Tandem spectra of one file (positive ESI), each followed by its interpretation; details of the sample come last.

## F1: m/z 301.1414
171.0058: 0.02
189.0161: 0.01 [C8H6NaO4+ (C8H16 lost)]
245.0792: 0.12 [C12H14NaO4+ (C4H8 lost)]
246.0827: 0.02
299.3513: 0.01
301.1421: 1.00 [C16H22NaO4+ (precursor)]
Best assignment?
Likely formula C16H22O4 ([M+Na]+, ion C16H22NaO4+). Confidence 0.84. Retention time: 16.1 min.
Ranked candidates for C16H22O4 [M+Na]+: Dibutyl phthalate, CCCCOC(=O)c1ccccc1C(=O)OCCCC: 0.30; Diisobutyl phthalate, CC(C)COC(=O)c1ccccc1C(=O)OCC(C)C: 0.23; Di-tert-butyl phthalate, CC(C)(C)OC(=O)c1ccccc1C(=O)OC(C)(C)C: 0.05; Butyl isobutyl phthalate, CCCCOC(=O)c1ccccc1C(=O)OCC(C)C: 0.03; none of these: 0.39

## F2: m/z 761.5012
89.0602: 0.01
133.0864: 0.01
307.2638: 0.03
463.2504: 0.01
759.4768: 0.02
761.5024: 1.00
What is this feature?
Low-mass fragments fit 133.0864 C6H13O3+, 89.0602 C4H9O2+. Often a marker: 133.0864 (polyethylene glycol unit), 89.0602 (polyethylene glycol unit); isomers are possible. No formula scored well. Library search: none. Retention time: 16.6 min.

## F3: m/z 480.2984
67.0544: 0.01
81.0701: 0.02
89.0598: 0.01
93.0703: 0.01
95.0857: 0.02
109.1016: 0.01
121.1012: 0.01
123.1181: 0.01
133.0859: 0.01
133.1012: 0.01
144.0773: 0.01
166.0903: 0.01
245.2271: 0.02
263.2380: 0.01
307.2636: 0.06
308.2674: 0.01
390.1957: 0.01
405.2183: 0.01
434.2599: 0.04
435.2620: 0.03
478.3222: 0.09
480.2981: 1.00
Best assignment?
Low-mass fragments fit 144.0773 C5H10N3O2+, 133.1012 C10H13+, 121.1012 C9H13+, 109.1016 C8H13+, 95.0857 C7H11+, 93.0703 C7H9+, 89.0598 C4H9O2+, 81.0701 C6H9+, 67.0544 C5H7+. Often a marker: 89.0598 (polyethylene glycol unit); isomers are possible. No formula scored well. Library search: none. Retention time: 16.7 min.

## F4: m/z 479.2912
89.0599: 0.03
93.0702: 0.03 [C7H9+]
95.0857: 0.02 [C7H11+]
107.0857: 0.02 [C8H11+]
133.0864: 0.02
243.2127: 0.02 [C18H27+]
261.2221: 0.02 [C18H29O+]
305.2476: 0.02 [C20H33O2+ (C9H6N2O2 lost)]
307.2648: 0.02
343.2232: 0.02
479.2913: 1.00 [C29H39N2O4+ (precursor)]
What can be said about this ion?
[M+H]+ of C29H38N2O4; best candidate, uncertain: Ikarugamycin, CCC1C(C)CC2C1C=CC1C3CC=CC(=O)NCCCC4NC(=O)C(=C(O)C=CC3CC12)C4=O. Confidence 0.53. Retention time: 16.3 min.
Ranked candidates for C29H38N2O4 [M+H]+: Ikarugamycin, CCC1C(C)CC2C1C=CC1C3CC=CC(=O)NCCCC4NC(=O)C(=C(O)C=CC3CC12)C4=O: 0.53; none of these: 0.47

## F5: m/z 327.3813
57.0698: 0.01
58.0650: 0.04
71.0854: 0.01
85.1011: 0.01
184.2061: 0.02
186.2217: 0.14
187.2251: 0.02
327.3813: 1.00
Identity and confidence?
Low-mass fragments fit 71.0854 C5H11+, 58.0650 C3H8N+. No formula scored well. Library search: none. Retention time: 16.8 min.

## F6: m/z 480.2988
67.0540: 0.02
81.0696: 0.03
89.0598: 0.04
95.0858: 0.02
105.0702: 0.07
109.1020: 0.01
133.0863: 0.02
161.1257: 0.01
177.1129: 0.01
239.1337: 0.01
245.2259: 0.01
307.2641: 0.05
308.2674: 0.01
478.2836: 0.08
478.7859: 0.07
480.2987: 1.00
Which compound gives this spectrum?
Low-mass fragments fit 133.0863 C6H13O3+, 109.1020 C8H13+, 105.0702 C8H9+, 95.0858 C7H11+, 89.0598 C4H9O2+, 81.0696 C6H9+, 67.0540 C5H7+. Often a marker: 133.0863 (polyethylene glycol unit), 89.0598 (polyethylene glycol unit); isomers are possible. No formula scored well. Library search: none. Retention time: 16.4 min.

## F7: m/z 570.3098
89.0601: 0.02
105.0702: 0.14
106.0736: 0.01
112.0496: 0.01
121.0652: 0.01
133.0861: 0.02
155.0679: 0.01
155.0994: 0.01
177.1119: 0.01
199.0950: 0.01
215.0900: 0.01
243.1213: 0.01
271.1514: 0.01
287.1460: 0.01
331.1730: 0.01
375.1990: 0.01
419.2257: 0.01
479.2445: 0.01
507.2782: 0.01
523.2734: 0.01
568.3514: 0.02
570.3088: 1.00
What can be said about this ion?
Low-mass fragments fit 121.0652 C8H9O+, 105.0702 C8H9+, 89.0601 C4H9O2+. No formula scored well. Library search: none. Retention time: 16.5 min.

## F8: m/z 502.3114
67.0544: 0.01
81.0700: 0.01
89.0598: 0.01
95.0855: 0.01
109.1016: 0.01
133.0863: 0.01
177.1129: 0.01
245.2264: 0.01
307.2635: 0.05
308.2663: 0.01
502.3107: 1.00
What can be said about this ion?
Low-mass fragments fit 133.0863 C6H13O3+, 109.1016 C8H13+, 95.0855 C7H11+, 89.0598 C4H9O2+, 81.0700 C6H9+, 67.0544 C5H7+. Often a marker: 133.0863 (polyethylene glycol unit), 89.0598 (polyethylene glycol unit); isomers are possible. No formula scored well. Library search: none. Retention time: 16.7 min.

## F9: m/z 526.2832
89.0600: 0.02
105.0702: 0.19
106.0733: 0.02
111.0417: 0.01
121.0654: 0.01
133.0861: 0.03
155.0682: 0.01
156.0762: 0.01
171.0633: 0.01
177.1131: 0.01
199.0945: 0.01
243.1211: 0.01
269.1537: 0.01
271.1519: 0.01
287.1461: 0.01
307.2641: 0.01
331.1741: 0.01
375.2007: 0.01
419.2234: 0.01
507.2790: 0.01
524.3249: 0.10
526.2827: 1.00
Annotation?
Low-mass fragments fit 121.0654 C8H9O+, 105.0702 C8H9+, 89.0600 C4H9O2+. No formula scored well. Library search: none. Retention time: 16.5 min.

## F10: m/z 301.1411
171.0062: 0.02
245.0789: 0.13 [C12H14NaO4+ (C4H8 lost)]
246.0815: 0.01
299.3516: 0.01
301.1416: 1.00 [C16H22NaO4+ (precursor)]
Annotation?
Likely Dibutyl phthalate, CCCCOC(=O)c1ccccc1C(=O)OCCCC or a close isomer (C16H22O4, [M+Na]+). Class: Benzene and substituted derivatives. Confidence 0.74. Retention time: 16.2 min.
Ranked candidates for C16H22O4 [M+Na]+: Dibutyl phthalate, CCCCOC(=O)c1ccccc1C(=O)OCCCC: 0.74; Diisobutyl phthalate, CC(C)COC(=O)c1ccccc1C(=O)OCC(C)C: 0.09; none of these: 0.17

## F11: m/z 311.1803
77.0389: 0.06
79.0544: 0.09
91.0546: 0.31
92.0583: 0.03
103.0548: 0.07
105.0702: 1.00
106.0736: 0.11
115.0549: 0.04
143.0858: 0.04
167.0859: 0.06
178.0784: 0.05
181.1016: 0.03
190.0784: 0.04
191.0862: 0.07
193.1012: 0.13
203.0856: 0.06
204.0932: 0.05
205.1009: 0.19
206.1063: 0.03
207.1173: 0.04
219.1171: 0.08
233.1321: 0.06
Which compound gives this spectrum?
Candidate ion formulas, none certain: C24H23+ 0.78; C16H27N2O2S+ 0.21. Assuming C24H23+: fragments: 219.1171 C17H15+, 203.0856 C16H11+, 193.1012 C15H13+, 191.0862 C15H11+, 167.0859 C13H11+, 143.0858 C11H11+, 105.0702 C8H9+, 103.0548 C8H7+, 91.0546 C7H7+, 79.0544 C6H7+, 77.0389 C6H5+. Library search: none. Retention time: 16.4 min.

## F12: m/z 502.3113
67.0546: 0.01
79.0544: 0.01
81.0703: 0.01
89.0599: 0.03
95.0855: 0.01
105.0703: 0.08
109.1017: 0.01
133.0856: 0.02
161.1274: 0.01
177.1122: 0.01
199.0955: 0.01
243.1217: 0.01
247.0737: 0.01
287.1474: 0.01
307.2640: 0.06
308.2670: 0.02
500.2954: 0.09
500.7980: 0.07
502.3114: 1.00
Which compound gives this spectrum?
Low-mass fragments fit 109.1017 C8H13+, 105.0703 C8H9+, 95.0855 C7H11+, 89.0599 C4H9O2+, 81.0703 C6H9+, 79.0544 C6H7+, 67.0546 C5H7+. Often a marker: 89.0599 (polyethylene glycol unit); isomers are possible. No formula scored well. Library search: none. Retention time: 16.4 min.

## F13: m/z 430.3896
311.2949: 1.00 [C20H39O2+ (C5H13NO2 lost)]
312.2986: 0.23
430.3896: 0.32 [C25H52NO4+ (precursor)]
Which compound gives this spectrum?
Best ion formula, uncertain: C25H52NO4+. Confidence 0.80. Retention time: 17.4 min.
Ranked candidates: bis(2-hydroxyethyl)-methyl-(2-octadecanoyloxyethyl)azanium, CCCCCCCCCCCCCCCCCC(=O)OCC[N+](C)(CCO)CCO as [M]+: 0.23; 2-(2-prop-2-enoxyethoxy)ethyl octadecanoate, C=CCOCCOCCOC(=O)CCCCCCCCCCCCCCCCC as [M+NH4]+: 0.07; none of these: 0.70

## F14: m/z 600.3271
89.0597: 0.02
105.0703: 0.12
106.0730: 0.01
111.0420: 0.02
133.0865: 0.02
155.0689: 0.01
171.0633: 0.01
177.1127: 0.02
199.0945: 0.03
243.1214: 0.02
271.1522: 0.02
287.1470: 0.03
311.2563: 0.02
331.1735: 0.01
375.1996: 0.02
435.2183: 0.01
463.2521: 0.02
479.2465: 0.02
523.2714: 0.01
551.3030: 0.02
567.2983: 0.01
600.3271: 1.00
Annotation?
Low-mass fragments fit 133.0865 C6H13O3+, 105.0703 C8H9+, 89.0597 C4H9O2+. Often a marker: 133.0865 (polyethylene glycol unit), 89.0597 (polyethylene glycol unit); isomers are possible. No formula scored well. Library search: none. Retention time: 17.8 min.

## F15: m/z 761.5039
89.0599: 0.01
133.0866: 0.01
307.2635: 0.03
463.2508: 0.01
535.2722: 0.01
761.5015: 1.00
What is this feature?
Low-mass fragments fit 133.0866 C6H13O3+, 89.0599 C4H9O2+. Often a marker: 133.0866 (polyethylene glycol unit), 89.0599 (polyethylene glycol unit); isomers are possible. No formula scored well. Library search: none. Retention time: 16.7 min.

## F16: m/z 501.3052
89.0605: 0.02 [C4H9O2+]
133.0865: 0.03 [C6H13O3+]
177.1130: 0.01 [C8H17O4+]
323.2591: 0.04
324.2607: 0.01
501.3034: 1.00 [C22H41N6O7+ (precursor)]
What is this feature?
Best ion formula, uncertain: C22H41N6O7+. The call may need more than this one scan. Confidence 0.54. Retention time: 17.0 min.

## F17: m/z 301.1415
171.0057: 0.02
245.0786: 0.13 [C12H14NaO4+ (C4H8 lost)]
246.0820: 0.02
254.2480: 0.01
299.1997: 0.01
299.3495: 0.01
301.1415: 1.00 [C16H22NaO4+ (precursor)]
Which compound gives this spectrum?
Likely Dibutyl phthalate, CCCCOC(=O)c1ccccc1C(=O)OCCCC or a close isomer (C16H22O4, [M+Na]+). Class: Benzene and substituted derivatives. Confidence 0.74. Retention time: 16.1 min.
Ranked candidates for C16H22O4 [M+Na]+: Dibutyl phthalate, CCCCOC(=O)c1ccccc1C(=O)OCCCC: 0.74; Diisobutyl phthalate, CC(C)COC(=O)c1ccccc1C(=O)OCC(C)C: 0.09; none of these: 0.17

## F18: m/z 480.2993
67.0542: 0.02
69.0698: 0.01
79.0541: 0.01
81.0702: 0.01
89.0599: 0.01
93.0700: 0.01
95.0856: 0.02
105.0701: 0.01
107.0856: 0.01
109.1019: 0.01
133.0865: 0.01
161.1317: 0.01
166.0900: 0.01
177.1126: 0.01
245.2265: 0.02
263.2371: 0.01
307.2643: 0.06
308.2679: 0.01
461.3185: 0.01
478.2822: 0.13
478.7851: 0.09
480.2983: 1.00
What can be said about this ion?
Low-mass fragments fit 133.0865 C6H13O3+, 109.1019 C8H13+, 107.0856 C8H11+, 105.0701 C8H9+, 95.0856 C7H11+, 93.0700 C7H9+, 89.0599 C4H9O2+, 81.0702 C6H9+, 79.0541 C6H7+, 69.0698 C5H9+, 67.0542 C5H7+. No formula scored well. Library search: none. Retention time: 16.6 min.

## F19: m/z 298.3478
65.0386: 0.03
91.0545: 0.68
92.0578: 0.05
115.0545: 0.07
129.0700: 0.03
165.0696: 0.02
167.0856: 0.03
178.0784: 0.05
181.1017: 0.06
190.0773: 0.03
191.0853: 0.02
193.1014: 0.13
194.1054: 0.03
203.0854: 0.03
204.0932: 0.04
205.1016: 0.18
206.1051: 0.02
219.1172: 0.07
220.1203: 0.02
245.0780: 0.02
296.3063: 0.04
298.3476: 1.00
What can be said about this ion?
Low-mass fragments fit 91.0545 C7H7+. Often a marker: 91.0545 (benzyl or tropylium); isomers are possible. Candidate ion formulas, none certain: C20H44N+ 0.13. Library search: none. Retention time: 16.2 min.

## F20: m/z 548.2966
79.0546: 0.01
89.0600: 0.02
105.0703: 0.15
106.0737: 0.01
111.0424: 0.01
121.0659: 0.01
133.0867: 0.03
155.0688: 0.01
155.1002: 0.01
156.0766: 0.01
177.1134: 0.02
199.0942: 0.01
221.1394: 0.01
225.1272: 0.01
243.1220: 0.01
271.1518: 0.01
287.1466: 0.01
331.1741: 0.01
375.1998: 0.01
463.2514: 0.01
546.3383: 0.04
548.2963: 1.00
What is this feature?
Low-mass fragments fit 133.0867 C6H13O3+, 121.0659 C8H9O+, 105.0703 C8H9+, 89.0600 C4H9O2+. Often a marker: 133.0867 (polyethylene glycol unit); isomers are possible. No formula scored well. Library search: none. Retention time: 16.5 min.

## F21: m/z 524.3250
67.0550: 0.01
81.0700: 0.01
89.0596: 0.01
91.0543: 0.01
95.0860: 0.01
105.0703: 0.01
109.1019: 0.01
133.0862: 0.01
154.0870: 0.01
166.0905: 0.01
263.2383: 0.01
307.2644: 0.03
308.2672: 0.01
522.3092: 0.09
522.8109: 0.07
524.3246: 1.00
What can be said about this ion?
Low-mass fragments fit 154.0870 C8H12NO2+, 109.1019 C8H13+, 105.0703 C8H9+, 95.0860 C7H11+, 91.0543 C7H7+, 89.0596 C4H9O2+, 81.0700 C6H9+, 67.0550 C5H7+. No formula scored well. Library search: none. Retention time: 16.6 min.

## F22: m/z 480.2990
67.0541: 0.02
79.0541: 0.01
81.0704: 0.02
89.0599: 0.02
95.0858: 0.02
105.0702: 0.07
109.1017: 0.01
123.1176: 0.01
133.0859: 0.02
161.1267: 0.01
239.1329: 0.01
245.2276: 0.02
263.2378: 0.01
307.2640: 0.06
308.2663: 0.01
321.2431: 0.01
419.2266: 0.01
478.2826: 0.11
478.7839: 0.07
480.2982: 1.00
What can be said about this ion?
Low-mass fragments fit 123.1176 C9H15+, 109.1017 C8H13+, 105.0702 C8H9+, 95.0858 C7H11+, 89.0599 C4H9O2+, 81.0704 C6H9+, 79.0541 C6H7+, 67.0541 C5H7+. Often a marker: 89.0599 (polyethylene glycol unit); isomers are possible. No formula scored well. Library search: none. Retention time: 16.4 min.

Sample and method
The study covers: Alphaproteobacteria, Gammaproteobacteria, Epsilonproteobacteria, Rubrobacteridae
MS platform: maXis
Method: C18 reversed phase, positive ESI, maXis QToF
Material: bacterial cells
Extract: acetone extract of biomass
Data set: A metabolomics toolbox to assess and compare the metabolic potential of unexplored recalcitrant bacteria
